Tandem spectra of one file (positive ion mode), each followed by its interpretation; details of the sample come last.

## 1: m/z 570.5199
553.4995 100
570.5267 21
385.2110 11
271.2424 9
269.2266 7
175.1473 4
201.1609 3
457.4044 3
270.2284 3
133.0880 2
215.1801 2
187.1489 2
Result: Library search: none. Candidate ion formulas, none certain: C38H68NO2+ 0.31. RT = 547 s

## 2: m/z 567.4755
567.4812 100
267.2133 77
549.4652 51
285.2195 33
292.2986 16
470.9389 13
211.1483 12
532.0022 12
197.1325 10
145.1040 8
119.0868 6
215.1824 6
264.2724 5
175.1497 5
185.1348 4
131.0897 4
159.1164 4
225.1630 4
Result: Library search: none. No confident formula. Losses from the precursor: H2O to 549.4652. Low-mass fragments fit 119.0868 C9H11+. RT = 545 s

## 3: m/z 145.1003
145.1018 100 C11H13+ (precursor)
105.0713 27
130.0782 24 C10H10+•
115.0542 21 C9H7+ (C2H6 lost)
129.0703 20 C10H9+ (CH4 lost)
128.0626 16
117.0708 10 C9H9+ (C2H4 lost)
91.0556 6
79.0567 5
143.0866 5
77.0412 5
103.0562 4
127.0555 3
116.0626 1
126.0474 1
141.0712 1
Result: Ion formula C11H13+; adduct and structure open. RT = 542 s

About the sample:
Source: Mus musculus
Method: positive mode
Genotype: control (shLacz adenovirus)
Treatment: 5% ethanol diet, 10 days
Material: liver tissue (pooled)
Project: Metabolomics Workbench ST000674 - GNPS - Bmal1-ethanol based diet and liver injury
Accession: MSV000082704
